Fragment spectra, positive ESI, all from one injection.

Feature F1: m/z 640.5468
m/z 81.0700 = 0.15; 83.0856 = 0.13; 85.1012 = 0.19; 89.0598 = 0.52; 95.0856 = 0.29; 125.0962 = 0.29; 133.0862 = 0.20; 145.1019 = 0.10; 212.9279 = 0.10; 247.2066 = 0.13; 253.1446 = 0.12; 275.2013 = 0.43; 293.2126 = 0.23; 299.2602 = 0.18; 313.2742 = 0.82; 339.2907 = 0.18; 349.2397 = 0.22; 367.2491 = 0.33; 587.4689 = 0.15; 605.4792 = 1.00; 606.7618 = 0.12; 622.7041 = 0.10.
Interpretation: By mass alone: 145.1019 C11H13+, 133.0862 C6H13O3+, 125.0962 C8H13O+, 95.0856 C7H11+, 89.0598 C4H9O2+, 85.1012 C6H13+, 83.0856 C6H11+, 81.0700 C6H9+. Formula: undetermined. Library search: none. It comes off at 4.9 min. Collision energy 35.

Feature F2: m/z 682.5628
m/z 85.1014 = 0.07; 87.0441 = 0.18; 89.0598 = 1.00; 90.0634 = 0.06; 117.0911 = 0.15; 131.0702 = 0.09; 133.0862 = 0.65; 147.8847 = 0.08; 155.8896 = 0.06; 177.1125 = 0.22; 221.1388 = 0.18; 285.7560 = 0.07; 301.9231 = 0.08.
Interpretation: By mass alone: 133.0862 C6H13O3+, 131.0702 C6H11O3+, 117.0911 C6H13O2+, 89.0598 C4H9O2+, 87.0441 C4H7O2+, 85.1014 C6H13+. Formula: undetermined. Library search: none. The spectrum may be mixed. It comes off at 4.9 min. Collision energy 35.

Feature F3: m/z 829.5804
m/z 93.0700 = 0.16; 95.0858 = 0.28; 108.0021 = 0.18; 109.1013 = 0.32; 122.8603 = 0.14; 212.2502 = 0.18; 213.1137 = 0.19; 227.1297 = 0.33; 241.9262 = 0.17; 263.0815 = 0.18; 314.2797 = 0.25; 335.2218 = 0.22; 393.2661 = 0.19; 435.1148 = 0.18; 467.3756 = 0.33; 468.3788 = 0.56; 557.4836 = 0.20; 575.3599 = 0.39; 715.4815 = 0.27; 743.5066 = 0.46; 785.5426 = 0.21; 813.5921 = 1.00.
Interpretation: By mass alone: 109.1013 C8H13+, 95.0858 C7H11+, 93.0700 C7H9+. Formula: undetermined. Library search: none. The spectrum may be mixed. It comes off at 4.9 min. Collision energy 35.

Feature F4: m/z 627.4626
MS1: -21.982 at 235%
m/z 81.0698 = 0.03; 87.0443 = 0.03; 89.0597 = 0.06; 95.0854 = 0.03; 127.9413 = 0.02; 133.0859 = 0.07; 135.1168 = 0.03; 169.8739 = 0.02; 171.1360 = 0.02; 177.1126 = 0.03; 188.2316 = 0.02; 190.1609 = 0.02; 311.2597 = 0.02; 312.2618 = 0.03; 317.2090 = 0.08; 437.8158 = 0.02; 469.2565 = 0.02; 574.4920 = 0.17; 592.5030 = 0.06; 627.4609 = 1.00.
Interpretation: By mass alone: 133.0859 C6H13O3+, 95.0854 C7H11+, 89.0597 C4H9O2+, 87.0443 C4H7O2+, 81.0698 C6H9+. Formula: undetermined. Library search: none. It comes off at 4.9 min. Collision energy 35.

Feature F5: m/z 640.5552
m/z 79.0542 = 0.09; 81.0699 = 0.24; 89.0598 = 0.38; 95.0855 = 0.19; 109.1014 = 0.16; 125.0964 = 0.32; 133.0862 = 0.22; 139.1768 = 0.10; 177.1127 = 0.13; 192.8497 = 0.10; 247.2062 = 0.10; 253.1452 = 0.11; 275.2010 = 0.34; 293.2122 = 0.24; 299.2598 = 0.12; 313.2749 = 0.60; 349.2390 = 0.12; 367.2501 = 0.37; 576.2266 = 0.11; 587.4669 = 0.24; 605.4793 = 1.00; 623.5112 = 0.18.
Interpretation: By mass alone: 133.0862 C6H13O3+, 125.0964 C8H13O+, 109.1014 C8H13+, 95.0855 C7H11+, 89.0598 C4H9O2+, 81.0699 C6H9+, 79.0542 C6H7+. Formula: undetermined. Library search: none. It comes off at 4.9 min. Collision energy 35.

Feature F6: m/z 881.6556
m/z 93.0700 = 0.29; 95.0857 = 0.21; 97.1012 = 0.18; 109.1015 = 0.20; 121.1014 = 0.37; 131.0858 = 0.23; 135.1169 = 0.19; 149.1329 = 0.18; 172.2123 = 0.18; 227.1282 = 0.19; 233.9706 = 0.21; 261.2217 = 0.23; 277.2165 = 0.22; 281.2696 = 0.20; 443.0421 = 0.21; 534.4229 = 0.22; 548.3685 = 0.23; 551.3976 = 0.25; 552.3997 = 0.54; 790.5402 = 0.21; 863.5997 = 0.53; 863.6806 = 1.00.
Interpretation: By mass alone: 149.1329 C11H17+, 131.0858 C10H11+, 109.1015 C8H13+, 97.1012 C7H13+, 95.0857 C7H11+, 93.0700 C7H9+. Formula: undetermined. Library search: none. The spectrum may be mixed. It comes off at 4.9 min. Collision energy 35.

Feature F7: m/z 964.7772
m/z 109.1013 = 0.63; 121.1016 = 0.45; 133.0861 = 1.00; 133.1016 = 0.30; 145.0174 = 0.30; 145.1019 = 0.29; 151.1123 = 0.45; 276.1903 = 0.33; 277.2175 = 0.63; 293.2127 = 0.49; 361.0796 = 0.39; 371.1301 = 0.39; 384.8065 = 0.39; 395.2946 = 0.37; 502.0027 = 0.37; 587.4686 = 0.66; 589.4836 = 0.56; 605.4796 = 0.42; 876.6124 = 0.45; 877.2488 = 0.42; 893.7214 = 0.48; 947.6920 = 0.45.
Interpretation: By mass alone: 151.1123 C10H15O+, 145.1019 C11H13+, 133.1016 C10H13+, 133.0861 C6H13O3+, 109.1013 C8H13+. Formula: undetermined. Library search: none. The spectrum may be mixed. It comes off at 4.9 min. Collision energy 35.

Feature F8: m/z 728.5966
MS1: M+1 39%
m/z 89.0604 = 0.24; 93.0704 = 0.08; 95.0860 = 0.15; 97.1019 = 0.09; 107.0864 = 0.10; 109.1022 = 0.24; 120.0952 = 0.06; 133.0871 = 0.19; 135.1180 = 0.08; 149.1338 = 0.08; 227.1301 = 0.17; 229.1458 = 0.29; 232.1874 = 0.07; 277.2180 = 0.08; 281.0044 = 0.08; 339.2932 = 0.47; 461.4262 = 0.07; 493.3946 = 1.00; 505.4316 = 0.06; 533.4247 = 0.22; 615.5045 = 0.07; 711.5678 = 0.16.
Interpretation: Losses from the precursor: NH3 to 711.5678. By mass alone: 97.1019 C7H13+, 95.0860 C7H11+, 93.0704 C7H9+, 89.0604 C4H9O2+. Formula: undetermined. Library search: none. It comes off at 4.9 min. Collision energy 35.

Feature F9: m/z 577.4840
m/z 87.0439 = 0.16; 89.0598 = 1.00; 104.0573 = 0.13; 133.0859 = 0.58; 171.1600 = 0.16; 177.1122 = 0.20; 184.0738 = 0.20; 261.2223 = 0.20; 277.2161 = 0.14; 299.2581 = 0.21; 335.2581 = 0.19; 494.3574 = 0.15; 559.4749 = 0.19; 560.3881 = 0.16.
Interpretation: Ion formula probably C36H65O5+. The spectrum may be mixed. It comes off at 4.8 min. Collision energy 35.
Annotated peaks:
87.0439: C4H7O2+
184.0738: C9H12O4+•
261.2223: C18H29O+
277.2161: C18H29O2+
299.2581: C18H35O3+
335.2581: C21H35O3+
559.4749: C36H63O4+

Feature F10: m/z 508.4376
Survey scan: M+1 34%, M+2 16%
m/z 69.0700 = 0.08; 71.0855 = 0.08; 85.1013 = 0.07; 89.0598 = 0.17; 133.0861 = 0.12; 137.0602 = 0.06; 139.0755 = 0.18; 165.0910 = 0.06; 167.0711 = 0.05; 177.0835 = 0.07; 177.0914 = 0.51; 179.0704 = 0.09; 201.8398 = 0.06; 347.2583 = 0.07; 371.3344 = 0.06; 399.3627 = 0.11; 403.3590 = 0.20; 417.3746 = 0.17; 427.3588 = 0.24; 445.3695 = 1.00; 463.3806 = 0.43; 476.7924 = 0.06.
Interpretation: Ion formula probably C31H58NO4+. It comes off at 4.9 min. Collision energy 35.
Annotated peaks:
69.0700: C5H9+
71.0855: C5H11+
85.1013: C6H13+
137.0602: C8H9O2+
139.0755: C8H11O2+
165.0910: C10H13O2+
167.0711: C9H11O3+
177.0914: C11H13O2+
179.0704: C10H11O3+
399.3627: C28H47O+
403.3590: C27H47O2+
417.3746: C28H49O2+
427.3588: C29H47O2+
445.3695: C29H49O3+
463.3806: C29H51O4+

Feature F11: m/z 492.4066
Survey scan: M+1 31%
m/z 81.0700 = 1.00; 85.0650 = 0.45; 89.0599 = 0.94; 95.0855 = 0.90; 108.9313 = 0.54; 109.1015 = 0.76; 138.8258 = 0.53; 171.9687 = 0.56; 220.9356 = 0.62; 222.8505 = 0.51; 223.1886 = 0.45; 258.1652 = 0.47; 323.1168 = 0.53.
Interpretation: Ion formula probably C30H54NO4+. The call may need more than this one scan. Much of the strong signal is not assigned to this ion. It comes off at 4.9 min. Collision energy 35.

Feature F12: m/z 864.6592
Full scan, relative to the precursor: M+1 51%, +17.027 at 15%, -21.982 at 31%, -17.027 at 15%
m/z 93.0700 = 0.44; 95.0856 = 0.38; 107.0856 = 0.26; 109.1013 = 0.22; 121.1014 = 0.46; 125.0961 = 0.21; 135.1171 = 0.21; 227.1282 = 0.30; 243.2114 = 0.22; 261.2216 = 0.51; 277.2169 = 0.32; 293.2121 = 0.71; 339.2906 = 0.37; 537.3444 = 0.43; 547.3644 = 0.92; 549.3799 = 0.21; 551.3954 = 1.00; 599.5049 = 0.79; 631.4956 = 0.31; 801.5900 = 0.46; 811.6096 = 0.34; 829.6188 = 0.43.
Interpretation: Losses from the precursor: H2O + NH3 to 829.6188. By mass alone: 125.0961 C8H13O+, 109.1013 C8H13+, 107.0856 C8H11+, 95.0856 C7H11+, 93.0700 C7H9+. Formula: undetermined. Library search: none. It comes off at 4.8 min. Collision energy 35.

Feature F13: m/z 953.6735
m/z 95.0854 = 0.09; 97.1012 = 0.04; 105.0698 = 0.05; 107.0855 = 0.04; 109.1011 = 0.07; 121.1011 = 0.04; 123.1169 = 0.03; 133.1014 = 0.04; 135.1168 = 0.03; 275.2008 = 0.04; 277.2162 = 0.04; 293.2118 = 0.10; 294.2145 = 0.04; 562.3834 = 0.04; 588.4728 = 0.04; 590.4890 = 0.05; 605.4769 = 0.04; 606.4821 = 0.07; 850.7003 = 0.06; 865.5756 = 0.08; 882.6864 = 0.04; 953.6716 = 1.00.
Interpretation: By mass alone: 133.1014 C10H13+, 123.1169 C9H15+, 109.1011 C8H13+, 107.0855 C8H11+, 105.0698 C8H9+, 97.1012 C7H13+, 95.0854 C7H11+. Formula: undetermined. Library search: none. The spectrum may be mixed. It comes off at 4.8 min. Collision energy 35.

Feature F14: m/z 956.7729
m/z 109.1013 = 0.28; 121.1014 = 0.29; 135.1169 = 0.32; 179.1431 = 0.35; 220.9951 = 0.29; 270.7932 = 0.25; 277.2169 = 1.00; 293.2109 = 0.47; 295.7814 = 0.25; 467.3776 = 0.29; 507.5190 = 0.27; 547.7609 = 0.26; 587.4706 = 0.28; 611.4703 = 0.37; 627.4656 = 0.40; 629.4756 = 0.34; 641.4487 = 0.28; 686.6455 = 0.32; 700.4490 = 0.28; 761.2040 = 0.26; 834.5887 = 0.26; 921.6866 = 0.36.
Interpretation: Ion formula probably C62H102NO6+. Likely class: Glycerolipids. The spectrum may be mixed. It comes off at 4.9 min. Collision energy 35.
Annotated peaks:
109.1013: C8H13+
179.1431: C12H19O+
277.2169: C18H29O2+
293.2109: C18H29O3+
467.3776: C31H49NO2+•
587.4706: C40H61NO2+•
627.4656: C42H61NO3+•
629.4756: C39H65O6+
686.6455: C45H84NO3+

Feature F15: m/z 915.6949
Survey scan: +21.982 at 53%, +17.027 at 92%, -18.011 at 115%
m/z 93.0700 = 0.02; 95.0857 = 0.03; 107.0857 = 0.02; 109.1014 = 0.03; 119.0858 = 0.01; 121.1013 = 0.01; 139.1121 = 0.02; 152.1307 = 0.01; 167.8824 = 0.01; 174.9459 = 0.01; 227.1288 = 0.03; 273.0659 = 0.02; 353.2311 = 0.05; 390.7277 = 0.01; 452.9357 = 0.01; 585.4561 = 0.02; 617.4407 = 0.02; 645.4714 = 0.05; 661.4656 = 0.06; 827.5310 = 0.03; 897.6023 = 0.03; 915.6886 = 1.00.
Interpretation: By mass alone: 139.1121 C9H15O+, 119.0858 C9H11+, 109.1014 C8H13+, 107.0857 C8H11+, 95.0857 C7H11+, 93.0700 C7H9+. Formula: undetermined. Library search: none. It comes off at 4.8 min. Collision energy 35.

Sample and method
Organism: Homo sapiens
MS platform: Obitrap ID-X Tribrid
Study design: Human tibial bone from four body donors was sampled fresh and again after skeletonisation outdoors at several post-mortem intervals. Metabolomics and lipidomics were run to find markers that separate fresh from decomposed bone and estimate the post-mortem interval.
Sample: clinical group: deceased body donor; decomposition stage: Fresh; material: tibial bone; method: reversed-phase C18, positive ESI, lipidomics; time: 2-10 days (fresh, pre-placement)
Data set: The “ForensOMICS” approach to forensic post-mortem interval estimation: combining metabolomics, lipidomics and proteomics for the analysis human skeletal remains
